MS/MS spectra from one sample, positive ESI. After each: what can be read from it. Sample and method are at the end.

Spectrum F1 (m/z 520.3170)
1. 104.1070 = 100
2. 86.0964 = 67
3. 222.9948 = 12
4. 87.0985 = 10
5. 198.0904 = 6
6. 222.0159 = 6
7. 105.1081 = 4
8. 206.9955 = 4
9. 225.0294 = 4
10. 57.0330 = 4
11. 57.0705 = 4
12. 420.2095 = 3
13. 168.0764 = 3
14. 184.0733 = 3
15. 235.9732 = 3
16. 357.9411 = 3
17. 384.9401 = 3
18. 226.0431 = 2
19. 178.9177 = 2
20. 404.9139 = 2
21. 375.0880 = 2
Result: Likely the lipid LPC O-16:0 (C24H52NO6P, [M+K]+). This ion alone may not settle the call. Eluted at 165 s.
Annotated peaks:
- 104.1070: C5H14NO+
- 86.0964: C5H12N+
- 57.0330: C3H5O+

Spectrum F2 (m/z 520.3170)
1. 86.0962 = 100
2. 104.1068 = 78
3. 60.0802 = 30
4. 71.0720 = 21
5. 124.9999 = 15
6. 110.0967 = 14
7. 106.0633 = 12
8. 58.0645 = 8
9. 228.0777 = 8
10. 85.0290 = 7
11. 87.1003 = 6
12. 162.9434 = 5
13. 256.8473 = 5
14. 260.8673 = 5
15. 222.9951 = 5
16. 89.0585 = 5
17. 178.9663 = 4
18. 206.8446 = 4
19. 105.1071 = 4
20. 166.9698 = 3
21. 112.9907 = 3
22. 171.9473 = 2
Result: Likely the lipid LPC O-16:0 (C24H52NO6P, [M+K]+). This ion alone may not settle the call. Eluted at 162 s.
Annotated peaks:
- 110.0967: C7H12N+
- 104.1068: C5H14NO+
- 86.0962: C5H12N+
- 85.0290: C4H5O2+
- 60.0802: C3H10N+
- 58.0645: C3H8N+

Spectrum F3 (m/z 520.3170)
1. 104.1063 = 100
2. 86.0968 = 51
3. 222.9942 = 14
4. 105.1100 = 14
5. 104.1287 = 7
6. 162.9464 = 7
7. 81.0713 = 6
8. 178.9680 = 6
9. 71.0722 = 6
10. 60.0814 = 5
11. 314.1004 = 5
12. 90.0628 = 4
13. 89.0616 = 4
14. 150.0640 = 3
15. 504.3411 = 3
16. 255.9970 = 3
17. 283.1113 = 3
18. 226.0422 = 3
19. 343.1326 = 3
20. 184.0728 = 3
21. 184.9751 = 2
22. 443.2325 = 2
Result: Likely the lipid LPC O-16:0 (C24H52NO6P, [M+K]+). This ion alone may not settle the call. Eluted at 162 s.
Annotated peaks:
- 104.1063: C5H14NO+
- 86.0968: C5H12N+
- 60.0814: C3H10N+

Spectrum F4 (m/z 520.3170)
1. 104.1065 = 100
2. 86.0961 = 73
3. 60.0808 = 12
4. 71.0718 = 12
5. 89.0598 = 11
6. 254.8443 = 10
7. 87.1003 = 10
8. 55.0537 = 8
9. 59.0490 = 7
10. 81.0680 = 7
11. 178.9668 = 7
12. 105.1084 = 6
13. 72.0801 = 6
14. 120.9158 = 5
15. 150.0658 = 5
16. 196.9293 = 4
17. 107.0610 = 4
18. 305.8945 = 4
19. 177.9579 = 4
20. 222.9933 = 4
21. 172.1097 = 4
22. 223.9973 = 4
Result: Likely the lipid LPC O-16:0 (C24H52NO6P, [M+K]+). This ion alone may not settle the call. Eluted at 164 s.
Annotated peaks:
- 104.1065: C5H14NO+
- 86.0961: C5H12N+
- 72.0801: C4H10N+
- 60.0808: C3H10N+
- 59.0490: C3H7O+
- 55.0537: C4H7+

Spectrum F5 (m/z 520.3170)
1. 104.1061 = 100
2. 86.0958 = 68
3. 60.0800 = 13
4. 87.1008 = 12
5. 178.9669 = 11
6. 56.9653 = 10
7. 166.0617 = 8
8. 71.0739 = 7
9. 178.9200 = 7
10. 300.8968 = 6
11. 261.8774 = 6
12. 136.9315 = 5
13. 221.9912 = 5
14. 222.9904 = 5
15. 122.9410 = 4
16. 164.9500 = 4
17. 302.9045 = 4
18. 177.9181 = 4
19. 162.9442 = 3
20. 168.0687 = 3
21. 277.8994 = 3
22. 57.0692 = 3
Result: Likely the lipid LPC O-16:0 (C24H52NO6P, [M+K]+). This ion alone may not settle the call. Eluted at 165 s.
Annotated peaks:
- 222.9904: C8H9KO3P+
- 221.9912: C4H10KNO5P+
- 104.1061: C5H14NO+
- 86.0958: C5H12N+
- 60.0800: C3H10N+

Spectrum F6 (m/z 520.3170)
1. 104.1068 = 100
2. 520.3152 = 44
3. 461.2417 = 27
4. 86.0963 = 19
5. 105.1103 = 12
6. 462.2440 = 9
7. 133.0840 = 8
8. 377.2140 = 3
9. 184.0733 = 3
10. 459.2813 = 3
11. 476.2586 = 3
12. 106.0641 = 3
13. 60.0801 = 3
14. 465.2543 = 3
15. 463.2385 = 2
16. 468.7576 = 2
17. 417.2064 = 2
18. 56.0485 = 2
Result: Likely the lipid LPC O-16:0 (C24H52NO6P, [M+K]+). This ion alone may not settle the call. Eluted at 163 s.
Annotated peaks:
- 520.3152: precursor
- 461.2417: C21H43KO6P+ (loss of C3H9N)
- 104.1068: C5H14NO+
- 86.0963: C5H12N+

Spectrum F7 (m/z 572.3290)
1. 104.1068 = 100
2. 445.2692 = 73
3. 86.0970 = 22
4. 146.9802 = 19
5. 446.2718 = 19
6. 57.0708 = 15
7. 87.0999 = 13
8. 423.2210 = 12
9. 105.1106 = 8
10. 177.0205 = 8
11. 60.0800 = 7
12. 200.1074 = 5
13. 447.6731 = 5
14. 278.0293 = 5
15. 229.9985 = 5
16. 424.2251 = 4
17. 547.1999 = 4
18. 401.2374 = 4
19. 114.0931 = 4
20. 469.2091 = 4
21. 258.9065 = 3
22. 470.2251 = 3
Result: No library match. No confident formula. Low-mass fragments fit 104.1068 C5H14NO+, 86.0970 C5H12N+, 60.0800 C3H10N+. Commonly read as 104.1068 (choline), 86.0970 (leucine or isoleucine immonium), though other structures fit. Eluted at 163 s.

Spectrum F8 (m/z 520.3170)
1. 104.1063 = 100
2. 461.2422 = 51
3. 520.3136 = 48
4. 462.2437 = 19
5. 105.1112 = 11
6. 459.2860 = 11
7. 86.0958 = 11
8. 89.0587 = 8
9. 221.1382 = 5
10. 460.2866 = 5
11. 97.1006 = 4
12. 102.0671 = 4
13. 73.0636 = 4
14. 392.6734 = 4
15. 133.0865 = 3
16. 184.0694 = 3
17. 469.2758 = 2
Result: Likely the lipid LPC O-16:0 (C24H52NO6P, [M+K]+). This ion alone may not settle the call. Eluted at 162 s.
Annotated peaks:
- 520.3136: precursor
- 461.2422: C21H43KO6P+ (loss of C3H9N)
- 104.1063: C5H14NO+
- 97.1006: C7H13+
- 86.0958: C5H12N+

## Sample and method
Species: Tunicata
Mass spectrometer: 6545 Q-TOF LC/MS
Preparation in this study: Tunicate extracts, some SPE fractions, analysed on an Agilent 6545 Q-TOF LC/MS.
Material: tunicate
Method: Agilent 6545 Q-TOF LC/MS
Data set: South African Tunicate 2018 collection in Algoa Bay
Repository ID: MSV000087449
